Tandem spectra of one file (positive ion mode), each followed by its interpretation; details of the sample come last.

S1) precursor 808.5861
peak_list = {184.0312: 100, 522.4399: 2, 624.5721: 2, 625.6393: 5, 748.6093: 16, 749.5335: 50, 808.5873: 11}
A weak lead: PC 38:5, C46H82NO8P, [M+H]+. This scan alone may not settle the call. (p = 0.64). RT = 18.9 min

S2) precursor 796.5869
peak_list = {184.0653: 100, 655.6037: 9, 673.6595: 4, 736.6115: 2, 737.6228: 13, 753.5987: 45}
Ion formula probably C45H83NO8P+. This scan alone may not settle the call. (p = 0.70). RT = 19.5 min.
Peak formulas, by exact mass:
655.6037 C44H79O3+

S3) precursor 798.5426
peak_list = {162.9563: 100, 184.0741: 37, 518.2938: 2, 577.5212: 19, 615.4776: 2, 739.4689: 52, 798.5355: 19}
Likely formula C42H82NO8P ([M+K]+, ion C42H82KNO8P+). Likely class: Glycerophospholipids. (p = 0.86). RT = 20.2 min.
Peak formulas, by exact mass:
162.9563 C2H5KO4P+
739.4689 C39H73KO8P+ (loss of C3H9N)
798.5355 precursor

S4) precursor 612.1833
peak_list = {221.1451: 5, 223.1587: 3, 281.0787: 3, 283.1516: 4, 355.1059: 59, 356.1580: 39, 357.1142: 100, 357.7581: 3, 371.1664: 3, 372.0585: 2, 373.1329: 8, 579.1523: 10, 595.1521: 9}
Likely siloxane background ion. This scan alone may not settle the call. (p = 0.93). RT = 20.3 min

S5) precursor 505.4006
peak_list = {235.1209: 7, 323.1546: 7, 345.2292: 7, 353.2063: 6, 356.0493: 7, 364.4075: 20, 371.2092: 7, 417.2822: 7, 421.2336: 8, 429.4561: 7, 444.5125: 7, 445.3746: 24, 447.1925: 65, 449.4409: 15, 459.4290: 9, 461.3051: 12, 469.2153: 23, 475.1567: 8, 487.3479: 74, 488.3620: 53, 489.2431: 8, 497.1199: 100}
Ion formula probably C30H53N2O4+. This scan alone may not settle the call. RT = 20.5 min

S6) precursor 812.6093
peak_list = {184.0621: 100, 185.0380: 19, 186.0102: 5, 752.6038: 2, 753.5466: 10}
A weak lead: PC 38:4, C46H84NO8P, [M+H]+. What was isolated is the M+2 isotope of that ion. (p = 0.55). RT = 20.6 min

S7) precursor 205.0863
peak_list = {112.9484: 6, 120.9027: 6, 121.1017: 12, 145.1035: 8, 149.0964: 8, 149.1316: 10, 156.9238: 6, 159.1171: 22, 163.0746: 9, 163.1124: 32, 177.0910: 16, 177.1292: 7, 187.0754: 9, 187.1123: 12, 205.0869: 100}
Ion formula probably C12H13O3+. This scan alone may not settle the call. RT = 20.8 min

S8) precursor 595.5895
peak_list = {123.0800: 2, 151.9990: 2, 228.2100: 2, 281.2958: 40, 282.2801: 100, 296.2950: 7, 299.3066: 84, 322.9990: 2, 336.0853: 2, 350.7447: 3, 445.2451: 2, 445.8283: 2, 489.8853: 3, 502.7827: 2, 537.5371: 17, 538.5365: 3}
Tentative formulas, best first: C36H75N4O2+, score 0.08. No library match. RT = 21.1 min

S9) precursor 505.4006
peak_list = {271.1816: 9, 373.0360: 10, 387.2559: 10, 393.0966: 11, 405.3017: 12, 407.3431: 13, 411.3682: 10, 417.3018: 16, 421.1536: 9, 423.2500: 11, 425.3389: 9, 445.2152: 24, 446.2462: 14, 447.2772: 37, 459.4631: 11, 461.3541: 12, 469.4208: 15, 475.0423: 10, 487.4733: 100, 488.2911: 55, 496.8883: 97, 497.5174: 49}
Ion formula probably C30H53N2O4+. This scan alone may not settle the call. RT = 21.3 min

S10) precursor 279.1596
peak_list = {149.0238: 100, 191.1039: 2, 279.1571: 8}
Likely formula C16H22O4 ([M+H]+, ion C16H23O4+). Likely class: Benzene and substituted derivatives. (p = 0.84). RT = 21.6 min.
Peak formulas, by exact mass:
149.0238 C8H5O3+
279.1571 precursor
Possible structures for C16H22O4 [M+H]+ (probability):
Octyl hydrogen phthalate, CCCCCCCCOC(=O)c1ccccc1C(=O)O: 0.30
Diisobutyl phthalate, CC(C)COC(=O)c1ccccc1C(=O)OCC(C)C: 0.05
Dibutyl phthalate, CCCCOC(=O)c1ccccc1C(=O)OCCCC: 0.04
none of these: 0.61

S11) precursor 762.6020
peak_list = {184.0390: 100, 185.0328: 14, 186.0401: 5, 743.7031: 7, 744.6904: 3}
Likely formula C42H84NO8P ([M+H]+, ion C42H85NO8P+). This scan alone may not settle the call. (p = 0.71). RT = 21.9 min.
Peak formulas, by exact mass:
186.0401 C7H8NO5+

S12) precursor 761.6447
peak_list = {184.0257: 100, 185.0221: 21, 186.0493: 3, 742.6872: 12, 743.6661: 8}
Ion formula probably C43H88N2O6P+. What was isolated is the M+2 isotope of that ion. RT = 21.9 min

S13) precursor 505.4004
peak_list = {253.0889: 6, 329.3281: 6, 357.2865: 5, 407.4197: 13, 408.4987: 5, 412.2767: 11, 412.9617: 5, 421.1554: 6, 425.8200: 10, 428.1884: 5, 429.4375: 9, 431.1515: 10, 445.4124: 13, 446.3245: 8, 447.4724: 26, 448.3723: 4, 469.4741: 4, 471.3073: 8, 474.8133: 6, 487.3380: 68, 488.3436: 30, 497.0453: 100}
Ion formula probably C30H53N2O4+. This scan alone may not settle the call. RT = 22.0 min

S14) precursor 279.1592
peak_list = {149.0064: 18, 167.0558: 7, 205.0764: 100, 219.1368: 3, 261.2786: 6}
The ion is C16H23O4+. This scan alone may not settle the call. Some main peaks are unassigned, so the spectrum may be mixed. RT = 22.3 min

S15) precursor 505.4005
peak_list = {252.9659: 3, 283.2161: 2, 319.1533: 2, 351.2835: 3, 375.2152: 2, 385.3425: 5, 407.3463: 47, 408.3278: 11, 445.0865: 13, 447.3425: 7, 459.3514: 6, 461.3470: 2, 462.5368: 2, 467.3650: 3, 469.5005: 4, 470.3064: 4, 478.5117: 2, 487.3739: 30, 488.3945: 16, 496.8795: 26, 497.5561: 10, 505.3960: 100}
Ion formula probably C30H53N2O4+. This scan alone may not settle the call. RT = 22.7 min

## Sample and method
Organism: Homo sapiens
Acquired on: LTQ Velos ETD
Material: cerebrospinal fluid
Method: lipidomics LC-MS/MS positive mode
Clinical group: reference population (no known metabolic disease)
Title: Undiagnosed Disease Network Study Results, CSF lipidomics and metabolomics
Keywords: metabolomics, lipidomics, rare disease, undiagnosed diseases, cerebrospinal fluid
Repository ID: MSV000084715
